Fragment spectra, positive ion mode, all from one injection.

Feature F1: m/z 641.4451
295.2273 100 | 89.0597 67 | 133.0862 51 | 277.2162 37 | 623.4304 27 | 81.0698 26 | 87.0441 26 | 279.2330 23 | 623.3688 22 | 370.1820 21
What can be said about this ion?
Low-mass fragments fit 89.0597 C4H9O2+, 87.0441 C4H7O2+, 81.0698 C6H9+. The spectrum may be mixed. tR 2.3 min. Collision energy 35.

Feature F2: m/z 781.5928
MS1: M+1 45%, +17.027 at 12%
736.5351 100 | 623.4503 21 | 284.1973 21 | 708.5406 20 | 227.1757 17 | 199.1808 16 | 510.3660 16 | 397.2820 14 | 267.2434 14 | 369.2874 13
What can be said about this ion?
Losses from the precursor: C2H7N to 736.5351. tR 2.1 min. Collision energy 35.

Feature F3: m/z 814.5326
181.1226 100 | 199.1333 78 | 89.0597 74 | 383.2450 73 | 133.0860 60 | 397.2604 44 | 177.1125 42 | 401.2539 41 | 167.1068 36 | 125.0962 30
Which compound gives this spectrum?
Low-mass fragments fit 125.0962 C8H13O+, 89.0597 C4H9O2+. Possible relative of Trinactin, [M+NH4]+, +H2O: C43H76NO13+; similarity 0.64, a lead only. The spectrum may be mixed. tR 2.2 min. Collision energy 35.

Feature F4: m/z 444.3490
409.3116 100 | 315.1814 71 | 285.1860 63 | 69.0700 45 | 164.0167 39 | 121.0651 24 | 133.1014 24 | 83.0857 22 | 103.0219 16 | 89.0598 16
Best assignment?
Losses from the precursor: H2O + NH3 to 409.3116. Low-mass fragments fit 121.0651 C8H9O+, 89.0598 C4H9O2+, 83.0857 C6H11+, 69.0700 C5H9+. The spectrum may be mixed. tR 2.3 min. Collision energy 35.

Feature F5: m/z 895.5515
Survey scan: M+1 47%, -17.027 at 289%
846.4983 100 C42H68N7O11+ loss of CH7NO | 403.1952 63 | 556.3762 30 C32H50N3O5+ | 828.4893 23 C42H66N7O10+ loss of CH9NO2 | 145.0609 17 C5H9N2O3+ | 139.1231 15 C8H15N2+ | 147.0766 13 C5H11N2O3+ | 528.3818 11 | 291.1306 10 | 444.3129 9
Best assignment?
Best ion formula, uncertain: C43H75N8O12+. Another ion of the same compound would help confirm this. tR 2.2 min. Collision energy 35.

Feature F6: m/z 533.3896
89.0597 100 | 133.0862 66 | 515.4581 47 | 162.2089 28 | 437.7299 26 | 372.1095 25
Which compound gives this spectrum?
Low-mass fragments fit 89.0597 C4H9O2+. The spectrum may be mixed. tR 2.2 min. Collision energy 35.

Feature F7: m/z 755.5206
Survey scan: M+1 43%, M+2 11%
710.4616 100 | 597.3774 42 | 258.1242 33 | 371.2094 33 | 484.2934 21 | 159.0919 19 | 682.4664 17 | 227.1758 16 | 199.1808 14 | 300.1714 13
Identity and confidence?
Losses from the precursor: C2H7N to 710.4616. Low-mass fragments fit 159.0919 C10H11N2+. tR 2.0 min. Collision energy 35.

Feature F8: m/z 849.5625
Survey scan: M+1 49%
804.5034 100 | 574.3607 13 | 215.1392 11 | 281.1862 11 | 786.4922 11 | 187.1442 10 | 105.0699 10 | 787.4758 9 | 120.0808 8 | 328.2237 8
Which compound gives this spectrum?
Losses from the precursor: C2H7N to 804.5034. Low-mass fragments fit 120.0808 C8H10N+, 105.0699 C8H9+. tR 2.0 min. Collision energy 35.

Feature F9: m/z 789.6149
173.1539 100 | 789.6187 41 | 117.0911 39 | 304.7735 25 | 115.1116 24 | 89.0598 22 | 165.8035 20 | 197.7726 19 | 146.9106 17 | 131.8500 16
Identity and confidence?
Best ion formula, uncertain: C40H86NO13+. What was isolated is the M+1 isotope of that ion. tR 2.3 min. Collision energy 35.

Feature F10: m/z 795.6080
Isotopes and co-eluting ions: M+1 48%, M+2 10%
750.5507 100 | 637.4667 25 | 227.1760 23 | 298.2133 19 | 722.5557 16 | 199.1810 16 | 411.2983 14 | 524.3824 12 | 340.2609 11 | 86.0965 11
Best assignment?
Losses from the precursor: C2H7N to 750.5507. Low-mass fragments fit 86.0965 C5H12N+. tR 2.1 min. Collision energy 35.

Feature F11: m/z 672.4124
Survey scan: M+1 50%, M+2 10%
105.0700 100 C8H9+ | 89.0598 45 | 133.0861 43 | 551.3227 27 C30H47O9+ | 225.1278 26 C16H17O+ | 121.0649 20 C8H9O+ | 147.0806 17 C10H11O+ | 177.1124 16 | 655.3856 13 C38H55O9+ loss of NH3 | 269.1541 11 C18H21O2+
What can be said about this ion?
Best ion formula, uncertain: C38H58NO9+. A better scan would help confirm this. tR 2.0 min. Collision energy 35.

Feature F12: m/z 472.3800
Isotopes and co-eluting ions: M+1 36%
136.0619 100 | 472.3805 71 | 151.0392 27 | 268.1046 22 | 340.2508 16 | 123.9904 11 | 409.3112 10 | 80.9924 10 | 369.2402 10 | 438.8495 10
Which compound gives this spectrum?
Best ion formula, uncertain: C30H50NO3+. A better scan would help confirm this. Much of the strong signal is not assigned to this ion. tR 2.3 min. Collision energy 35.

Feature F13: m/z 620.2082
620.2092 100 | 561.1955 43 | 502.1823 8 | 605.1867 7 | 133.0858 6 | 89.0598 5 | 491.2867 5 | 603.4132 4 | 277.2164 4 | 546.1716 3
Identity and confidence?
Low-mass fragments fit 89.0598 C4H9O2+. The spectrum may be mixed. tR 2.3 min. Collision energy 35.

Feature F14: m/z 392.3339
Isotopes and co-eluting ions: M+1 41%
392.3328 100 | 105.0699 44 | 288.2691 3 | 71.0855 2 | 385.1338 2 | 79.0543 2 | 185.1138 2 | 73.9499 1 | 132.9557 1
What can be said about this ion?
Low-mass fragments fit 105.0699 C8H9+, 71.0855 C5H11+. tR 2.4 min. Collision energy 35.

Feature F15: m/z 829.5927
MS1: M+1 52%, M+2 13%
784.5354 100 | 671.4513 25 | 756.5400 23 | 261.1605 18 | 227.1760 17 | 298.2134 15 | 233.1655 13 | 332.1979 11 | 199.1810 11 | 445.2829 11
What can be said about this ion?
Losses from the precursor: C2H7N to 784.5354. tR 2.1 min. Collision energy 35.

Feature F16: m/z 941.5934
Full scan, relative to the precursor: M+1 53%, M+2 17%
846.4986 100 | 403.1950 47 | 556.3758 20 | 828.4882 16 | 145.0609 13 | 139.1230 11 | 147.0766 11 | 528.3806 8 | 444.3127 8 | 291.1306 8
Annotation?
Low-mass fragments fit 147.0766 C5H11N2O3+, 145.0609 C5H9N2O3+, 139.1230 C8H15N2+. tR 2.3 min. Collision energy 35.

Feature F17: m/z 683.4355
683.4358 100 C35H64NaO11+ precursor | 89.0597 31 C4H9O2+ | 177.1130 9 C8H17O4+ | 274.9136 9 | 327.1053 9 C13H20NaO8+ | 246.1961 8 | 632.6229 8 | 372.9167 8 | 198.8595 8
What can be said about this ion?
C35H64NaO11+; most likely C35H64O11 as [M+Na]+. No structure assigned. Another ion of the same compound would help confirm this. tR 2.2 min. Collision energy 35.

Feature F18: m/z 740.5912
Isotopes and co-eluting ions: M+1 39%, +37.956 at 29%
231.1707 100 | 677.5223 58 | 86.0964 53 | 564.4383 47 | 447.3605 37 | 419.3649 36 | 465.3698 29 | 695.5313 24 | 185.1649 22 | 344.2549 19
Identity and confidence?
Losses from the precursor: C2H7N to 695.5313. Low-mass fragments fit 86.0964 C5H12N+. tR 2.2 min. Collision energy 35.

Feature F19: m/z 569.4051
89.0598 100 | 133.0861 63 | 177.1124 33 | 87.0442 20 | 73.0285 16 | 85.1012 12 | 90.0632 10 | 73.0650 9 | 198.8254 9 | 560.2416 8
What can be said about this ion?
Low-mass fragments fit 89.0598 C4H9O2+, 87.0442 C4H7O2+, 85.1012 C6H13+, 73.0650 C4H9O+, 73.0285 C3H5O2+. Candidate ion formulas, none certain: C32H57O8+ (74% of fragment height). The spectrum may be mixed. tR 2.4 min. Collision energy 35.

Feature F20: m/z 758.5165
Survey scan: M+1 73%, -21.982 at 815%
758.5168 100 C38H69N7NaO7+ precursor | 730.5217 6 C37H69N7NaO6+ loss of CO | 617.4366 5 C31H58N6NaO5+ | 504.3535 3 | 447.3314 2 | 560.4155 2 | 391.2689 1 | 463.9278 1 | 673.4960 1 | 128.0037 1
What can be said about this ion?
C38H69N7NaO7+; most likely C38H69N7O7 as [M+Na]+. No structure assigned. Likely class: Carboxylic acids and derivatives. Another ion of the same compound would help confirm this. tR 2.1 min. Collision energy 35.

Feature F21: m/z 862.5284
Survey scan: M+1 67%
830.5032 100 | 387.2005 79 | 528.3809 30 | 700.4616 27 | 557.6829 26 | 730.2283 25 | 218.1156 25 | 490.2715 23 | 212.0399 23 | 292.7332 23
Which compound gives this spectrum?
Not annotated. tR 2.2 min. Collision energy 35.

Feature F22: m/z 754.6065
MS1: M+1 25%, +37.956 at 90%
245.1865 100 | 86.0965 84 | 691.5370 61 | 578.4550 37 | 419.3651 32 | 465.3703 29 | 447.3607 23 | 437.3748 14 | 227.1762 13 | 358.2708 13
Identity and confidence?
Low-mass fragments fit 86.0965 C5H12N+. tR 2.3 min. Collision energy 35.

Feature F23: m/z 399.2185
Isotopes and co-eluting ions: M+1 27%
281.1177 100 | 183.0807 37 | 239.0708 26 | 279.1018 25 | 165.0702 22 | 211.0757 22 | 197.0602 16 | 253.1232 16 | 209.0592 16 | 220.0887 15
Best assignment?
Candidate ion formulas, none certain: C24H31O5+ (74% of fragment height). tR 2.2 min. Collision energy 35.

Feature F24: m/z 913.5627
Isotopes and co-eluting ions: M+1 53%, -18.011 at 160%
846.4984 100 C42H68N7O11+ loss of CH9NO2 | 403.1950 44 | 828.4879 16 C42H66N7O10+ loss of CH11NO3 | 556.3757 15 C32H50N3O5+ | 145.0609 13 C5H9N2O3+ | 147.0765 10 C5H11N2O3+ | 528.3807 9 C31H50N3O4+ | 139.1231 7 C8H15N2+ | 860.5124 5 C43H70N7O11+ loss of 2 H2O + NH3 | 444.3120 5
What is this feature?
C43H77N8O13+; most likely C43H73N7O13 as [M+NH4]+. No structure assigned. tR 2.3 min. Collision energy 35.
Chance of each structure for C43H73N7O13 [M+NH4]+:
Verucopeptin, CCC(C)CC(C)CC(C)C=C(C)C1OC(O)(C(C)(O)C(=O)NC2C(=O)N3NCCCC3C(=O)N(O)CC(=O)N(C)CC(=O)NCC(=O)N(C)CC(=O)OC2C(C)C)CCC1OC: 0.44
CCC(C)CC(C)CC(C)C=C(C)C(O)C(CCC(=O)C(C)(O)C(=O)N1C(=O)CN(C)C(=O)CNC(=O)CN(C)C(=O)CN(O)C(=O)C2CCCNN2C(=O)C1C(O)C(C)C)OC: 0.04
other: 0.52

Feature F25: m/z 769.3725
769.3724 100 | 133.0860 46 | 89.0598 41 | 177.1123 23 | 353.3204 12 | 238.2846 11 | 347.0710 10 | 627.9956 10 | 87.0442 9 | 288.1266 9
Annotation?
Low-mass fragments fit 89.0598 C4H9O2+, 87.0442 C4H7O2+. The spectrum may be mixed. tR 2.4 min. Collision energy 35.

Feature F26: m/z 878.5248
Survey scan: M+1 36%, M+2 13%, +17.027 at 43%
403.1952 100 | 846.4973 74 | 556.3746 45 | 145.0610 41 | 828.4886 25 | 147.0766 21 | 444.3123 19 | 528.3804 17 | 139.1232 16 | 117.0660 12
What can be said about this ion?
Losses from the precursor: CH4O to 846.4973. Low-mass fragments fit 147.0766 C5H11N2O3+, 145.0610 C5H9N2O3+, 139.1232 C8H15N2+, 117.0660 C4H9N2O2+. tR 2.3 min. Collision energy 35.

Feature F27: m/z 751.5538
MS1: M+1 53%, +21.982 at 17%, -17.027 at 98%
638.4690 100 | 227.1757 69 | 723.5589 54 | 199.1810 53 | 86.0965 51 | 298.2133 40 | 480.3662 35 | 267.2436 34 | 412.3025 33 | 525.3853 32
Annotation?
C39H72N7O7+; most likely C39H71N7O7 as [M+H]+. No structure assigned. What was isolated is the M+1 isotope of that ion. tR 2.2 min. Collision energy 35.

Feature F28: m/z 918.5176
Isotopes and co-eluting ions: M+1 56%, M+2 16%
918.5172 100 C43H73N7NaO13+ precursor | 562.2245 18 | 900.5073 11 C43H71N7NaO12+ loss of H2O | 564.2402 6 | 491.1875 6 | 829.4707 4 | 473.1769 3 | 493.2034 3 | 226.0802 3 C7H13N3NaO4+ | 645.4216 2
Best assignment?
[M+Na]+ of C43H73N7O13; a weak lead is Verucopeptin, CCC(C)CC(C)CC(C)C=C(C)C1OC(O)(C(C)(O)C(=O)NC2C(=O)N3NCCCC3C(=O)N(O)CC(=O)N(C)CC(=O)NCC(=O)N(C)CC(=O)OC2C(C)C)CCC1OC or something close to it. tR 2.3 min. Collision energy 35.
Chance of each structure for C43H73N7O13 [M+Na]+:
Verucopeptin, CCC(C)CC(C)CC(C)C=C(C)C1OC(O)(C(C)(O)C(=O)NC2C(=O)N3NCCCC3C(=O)N(O)CC(=O)N(C)CC(=O)NCC(=O)N(C)CC(=O)OC2C(C)C)CCC1OC: 0.41
CCC(C)CC(C)CC(C)C=C(C)C(O)C(CCC(=O)C(C)(O)C(=O)N1C(=O)CN(C)C(=O)CNC(=O)CN(C)C(=O)CN(O)C(=O)C2CCCNN2C(=O)C1C(O)C(C)C)OC: 0.08
other: 0.51

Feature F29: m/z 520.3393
184.0736 100 C5H15NO4P+ | 363.1733 62 | 307.1099 53 | 251.0472 42 C12H12O4P+ | 104.1070 40 C5H14NO+ | 419.2357 38 | 520.3433 38 C26H51NO7P+ precursor | 89.0597 35 | 475.2984 32 | 133.0860 17
Best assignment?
Best ion formula, uncertain: C26H51NO7P+. Likely class: Glycerophospholipids. The spectrum may be mixed. tR 2.2 min. Collision energy 35.

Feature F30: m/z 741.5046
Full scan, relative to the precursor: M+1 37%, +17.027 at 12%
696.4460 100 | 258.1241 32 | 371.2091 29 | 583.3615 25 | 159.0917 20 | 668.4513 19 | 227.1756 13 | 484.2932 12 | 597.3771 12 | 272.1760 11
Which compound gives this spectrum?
Losses from the precursor: C2H7N to 696.4460. Low-mass fragments fit 159.0917 C10H11N2+. tR 2.0 min. Collision energy 35.

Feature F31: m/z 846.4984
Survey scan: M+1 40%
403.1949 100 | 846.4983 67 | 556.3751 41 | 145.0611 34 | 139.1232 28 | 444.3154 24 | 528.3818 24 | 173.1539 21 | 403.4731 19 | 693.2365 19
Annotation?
Low-mass fragments fit 173.1539 C10H21O2+, 145.0611 C5H9N2O3+, 139.1232 C8H15N2+. tR 2.3 min. Collision energy 35.

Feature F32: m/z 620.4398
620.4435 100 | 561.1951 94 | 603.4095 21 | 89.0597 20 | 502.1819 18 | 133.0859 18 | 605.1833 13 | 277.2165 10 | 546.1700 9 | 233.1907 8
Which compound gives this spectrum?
Low-mass fragments fit 89.0597 C4H9O2+. The spectrum may be mixed. tR 2.3 min. Collision energy 35.

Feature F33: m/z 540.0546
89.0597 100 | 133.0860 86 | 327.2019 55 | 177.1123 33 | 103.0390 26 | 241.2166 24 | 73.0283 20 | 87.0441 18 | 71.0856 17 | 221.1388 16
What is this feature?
Low-mass fragments fit 103.0390 C4H7O3+, 89.0597 C4H9O2+, 87.0441 C4H7O2+, 73.0283 C3H5O2+, 71.0856 C5H11+. The spectrum may be mixed. tR 2.4 min. Collision energy 35.

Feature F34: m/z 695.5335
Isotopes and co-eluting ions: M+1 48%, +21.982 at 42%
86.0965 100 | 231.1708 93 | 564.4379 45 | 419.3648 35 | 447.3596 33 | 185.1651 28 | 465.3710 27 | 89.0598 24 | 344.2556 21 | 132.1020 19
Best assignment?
Low-mass fragments fit 132.1020 C6H14NO2+, 89.0598 C4H9O2+, 86.0965 C5H12N+. Candidate ion formulas, none certain: C36H76N2O8P+ (97% of fragment height). tR 2.2 min. Collision energy 35.

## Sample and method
Source: Homo sapiens
Acquired on: Obitrap ID-X Tribrid
Sample: time: 219 days post-mortem; decomposition stage: Skeletonised; method: reversed-phase C18, positive ESI, lipidomics; material: tibial bone; clinical group: deceased body donor
Project: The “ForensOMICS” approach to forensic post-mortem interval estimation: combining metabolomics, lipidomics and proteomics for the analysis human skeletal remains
